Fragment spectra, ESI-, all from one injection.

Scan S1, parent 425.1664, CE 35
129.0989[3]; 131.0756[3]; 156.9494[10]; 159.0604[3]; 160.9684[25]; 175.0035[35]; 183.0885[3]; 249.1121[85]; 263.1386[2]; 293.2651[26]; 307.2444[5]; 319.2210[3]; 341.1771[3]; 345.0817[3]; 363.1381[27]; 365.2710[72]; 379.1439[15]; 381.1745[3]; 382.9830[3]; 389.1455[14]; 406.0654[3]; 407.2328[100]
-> Ion formula probably C17H29O12-. This scan alone may not settle the call. Some main peaks are unassigned, so the spectrum may be mixed. Elutes at 36.0 min.

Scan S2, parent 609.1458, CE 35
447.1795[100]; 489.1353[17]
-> The ion is C27H29O16-. This scan alone may not settle the call. Some main peaks are unassigned, so the spectrum may be mixed. Elutes at 36.1 min.

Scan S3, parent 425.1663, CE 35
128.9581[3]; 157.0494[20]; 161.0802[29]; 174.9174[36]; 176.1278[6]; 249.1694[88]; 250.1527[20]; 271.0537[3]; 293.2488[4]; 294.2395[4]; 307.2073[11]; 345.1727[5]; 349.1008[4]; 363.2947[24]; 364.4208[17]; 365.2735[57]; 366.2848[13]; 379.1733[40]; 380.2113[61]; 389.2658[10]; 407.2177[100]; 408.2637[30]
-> The ion is C17H29O12-. This scan alone may not settle the call. Some main peaks are unassigned, so the spectrum may be mixed. Elutes at 36.5 min.

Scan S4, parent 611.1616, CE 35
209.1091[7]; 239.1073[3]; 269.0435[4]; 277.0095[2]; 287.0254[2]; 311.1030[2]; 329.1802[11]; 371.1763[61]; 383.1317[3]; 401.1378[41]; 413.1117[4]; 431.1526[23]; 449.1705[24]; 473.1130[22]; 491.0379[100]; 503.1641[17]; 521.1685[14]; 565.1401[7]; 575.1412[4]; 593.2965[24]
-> The ion is C27H31O16-. This scan alone may not settle the call. Some main peaks are unassigned, so the spectrum may be mixed. Elutes at 35.2 min.

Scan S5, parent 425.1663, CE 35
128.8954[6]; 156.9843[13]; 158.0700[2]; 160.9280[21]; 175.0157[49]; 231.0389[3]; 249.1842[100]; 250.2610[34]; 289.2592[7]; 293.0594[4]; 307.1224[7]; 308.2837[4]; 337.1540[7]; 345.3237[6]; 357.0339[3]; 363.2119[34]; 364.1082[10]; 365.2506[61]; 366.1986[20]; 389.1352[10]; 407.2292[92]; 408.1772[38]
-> Ion formula probably C17H29O12-. This scan alone may not settle the call. Some main peaks are unassigned, so the spectrum may be mixed. Elutes at 36.3 min.

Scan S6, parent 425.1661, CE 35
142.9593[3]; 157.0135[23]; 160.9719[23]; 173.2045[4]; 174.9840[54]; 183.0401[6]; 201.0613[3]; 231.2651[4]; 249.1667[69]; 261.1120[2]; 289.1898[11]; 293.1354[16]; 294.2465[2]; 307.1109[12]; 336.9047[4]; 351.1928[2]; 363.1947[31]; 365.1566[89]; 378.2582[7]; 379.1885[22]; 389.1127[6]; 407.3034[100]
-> Ion formula probably C17H29O12-. This scan alone may not settle the call. Some main peaks are unassigned, so the spectrum may be mixed. Elutes at 36.1 min.

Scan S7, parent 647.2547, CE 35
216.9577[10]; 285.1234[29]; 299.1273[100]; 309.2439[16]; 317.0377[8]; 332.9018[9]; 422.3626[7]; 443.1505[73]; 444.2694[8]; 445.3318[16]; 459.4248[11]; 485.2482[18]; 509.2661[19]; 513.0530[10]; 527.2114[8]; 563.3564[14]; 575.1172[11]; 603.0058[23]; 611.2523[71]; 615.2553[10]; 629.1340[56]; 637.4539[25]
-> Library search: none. Formula candidates: C23H44N4O15P-, score 0.43. Elutes at 35.6 min.

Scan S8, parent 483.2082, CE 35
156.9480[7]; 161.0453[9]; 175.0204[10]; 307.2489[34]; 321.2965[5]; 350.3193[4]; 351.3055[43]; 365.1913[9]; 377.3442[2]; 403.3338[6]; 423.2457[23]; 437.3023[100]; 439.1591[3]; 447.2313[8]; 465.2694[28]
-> Ion formula probably C20H35O13-. Some main peaks are unassigned, so the spectrum may be mixed. Elutes at 36.4 min.

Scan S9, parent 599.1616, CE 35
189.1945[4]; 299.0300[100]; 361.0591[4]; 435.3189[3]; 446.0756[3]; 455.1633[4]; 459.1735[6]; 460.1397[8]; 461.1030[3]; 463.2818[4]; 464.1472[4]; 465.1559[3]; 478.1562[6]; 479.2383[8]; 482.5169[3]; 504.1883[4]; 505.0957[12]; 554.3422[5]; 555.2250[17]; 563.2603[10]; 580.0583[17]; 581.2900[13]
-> Ion formula probably C26H31O16-. This scan alone may not settle the call. Some main peaks are unassigned, so the spectrum may be mixed. Elutes at 35.6 min.

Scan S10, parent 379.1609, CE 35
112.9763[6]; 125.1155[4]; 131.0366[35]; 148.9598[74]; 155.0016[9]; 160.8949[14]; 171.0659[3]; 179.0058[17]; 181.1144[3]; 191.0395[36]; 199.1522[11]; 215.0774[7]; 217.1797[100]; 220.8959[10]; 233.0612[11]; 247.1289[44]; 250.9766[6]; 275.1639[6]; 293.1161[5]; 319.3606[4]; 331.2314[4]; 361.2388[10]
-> Ion formula probably C16H27O10-. This ion alone may not settle the call. Some main peaks are unassigned, so the spectrum may be mixed. Elutes at 36.3 min.

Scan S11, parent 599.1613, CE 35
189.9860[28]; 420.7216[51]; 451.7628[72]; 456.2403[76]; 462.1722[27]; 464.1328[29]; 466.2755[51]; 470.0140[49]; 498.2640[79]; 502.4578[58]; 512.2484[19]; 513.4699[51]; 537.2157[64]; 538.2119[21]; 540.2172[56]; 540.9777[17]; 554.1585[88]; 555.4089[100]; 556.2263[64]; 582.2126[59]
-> Ion formula probably C26H31O16-. This scan alone may not settle the call. Some main peaks are unassigned, so the spectrum may be mixed. Elutes at 35.8 min.

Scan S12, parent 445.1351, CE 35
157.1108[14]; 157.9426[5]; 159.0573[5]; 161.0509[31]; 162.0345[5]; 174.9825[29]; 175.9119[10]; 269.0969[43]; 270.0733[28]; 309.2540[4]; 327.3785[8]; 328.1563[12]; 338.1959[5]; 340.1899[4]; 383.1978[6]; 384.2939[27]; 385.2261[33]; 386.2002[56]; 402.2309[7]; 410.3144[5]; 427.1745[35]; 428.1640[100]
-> Ion formula probably C19H25O12-. Some main peaks are unassigned, so the spectrum may be mixed. Elutes at 35.3 min.

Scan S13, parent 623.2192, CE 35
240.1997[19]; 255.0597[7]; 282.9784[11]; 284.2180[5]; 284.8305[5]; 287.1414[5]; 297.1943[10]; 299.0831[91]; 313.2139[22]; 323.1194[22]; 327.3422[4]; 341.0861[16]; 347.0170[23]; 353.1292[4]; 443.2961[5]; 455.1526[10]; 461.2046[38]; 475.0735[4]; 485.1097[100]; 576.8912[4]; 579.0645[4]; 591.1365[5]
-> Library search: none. Formula candidates: C34H34F3N2O4S-, score 0.57; C37H33F2N2O3S-, score 0.43. If right, neutral C34H35F3N2O4S, [M-H]-. Elutes at 35.8 min.

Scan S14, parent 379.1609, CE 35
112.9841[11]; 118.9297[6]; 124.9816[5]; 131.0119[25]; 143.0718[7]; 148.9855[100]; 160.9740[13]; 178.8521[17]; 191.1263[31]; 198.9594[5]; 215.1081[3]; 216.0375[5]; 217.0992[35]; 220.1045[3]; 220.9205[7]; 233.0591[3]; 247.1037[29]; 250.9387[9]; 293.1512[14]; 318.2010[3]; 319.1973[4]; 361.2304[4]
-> Ion formula probably C16H27O10-. This ion alone may not settle the call. Some main peaks are unassigned, so the spectrum may be mixed. Elutes at 36.4 min.

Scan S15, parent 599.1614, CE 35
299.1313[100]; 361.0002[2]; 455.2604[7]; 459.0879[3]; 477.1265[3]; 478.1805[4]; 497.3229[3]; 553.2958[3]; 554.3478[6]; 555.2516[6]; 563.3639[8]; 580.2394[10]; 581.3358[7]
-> Ion formula probably C26H31O16-. Elutes at 35.7 min.

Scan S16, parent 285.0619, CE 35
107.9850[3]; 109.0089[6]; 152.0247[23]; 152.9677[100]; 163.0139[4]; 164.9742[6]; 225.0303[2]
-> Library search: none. Formula candidates: C10H13ClF3N2O2-, score 0.12. Elutes at 35.2 min.

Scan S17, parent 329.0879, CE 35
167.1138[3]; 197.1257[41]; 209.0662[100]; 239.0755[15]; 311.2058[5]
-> Ion formula probably C14H17O9-. This scan alone may not settle the call. Estimated probability 0.75. Elutes at 35.6 min.
Annotated peaks: 209.0662 = C7H13O7-

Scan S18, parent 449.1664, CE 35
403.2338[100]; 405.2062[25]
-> Ion formula probably C19H29O12-. This scan alone may not settle the call. Some main peaks are unassigned, so the spectrum may be mixed. Elutes at 35.4 min.

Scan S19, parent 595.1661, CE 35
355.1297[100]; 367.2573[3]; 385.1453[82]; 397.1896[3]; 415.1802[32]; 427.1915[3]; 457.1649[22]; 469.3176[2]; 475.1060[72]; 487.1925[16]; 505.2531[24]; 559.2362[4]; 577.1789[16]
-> Ion formula probably C27H31O15-. This scan alone may not settle the call. Elutes at 36.1 min.

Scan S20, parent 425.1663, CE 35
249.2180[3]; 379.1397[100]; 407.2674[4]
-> The ion is C17H29O12-. This scan alone may not settle the call. Some main peaks are unassigned, so the spectrum may be mixed. Elutes at 36.4 min.

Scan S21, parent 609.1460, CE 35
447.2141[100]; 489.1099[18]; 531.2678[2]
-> The ion is C27H29O16-. This scan alone may not settle the call. Some main peaks are unassigned, so the spectrum may be mixed. Elutes at 36.1 min.

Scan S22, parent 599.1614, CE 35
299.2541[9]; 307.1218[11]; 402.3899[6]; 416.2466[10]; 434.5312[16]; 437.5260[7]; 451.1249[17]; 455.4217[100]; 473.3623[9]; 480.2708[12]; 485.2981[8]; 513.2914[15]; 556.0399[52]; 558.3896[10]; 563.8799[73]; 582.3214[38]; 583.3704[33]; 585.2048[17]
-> Ion formula probably C26H31O16-. This scan alone may not settle the call. Some main peaks are unassigned, so the spectrum may be mixed. Elutes at 35.7 min.

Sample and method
Listed for the study as a whole: Petroselinum crispum, blank sample
Mass spectrometer: LTQ-FT (Thermo Fisher Scientific)
Sample: tissue: shoot; treatment: greenhouse grown; cultivar: Paramount; organism: Petroselinum crispum
Title: LC-MS analysis of parsley
Repository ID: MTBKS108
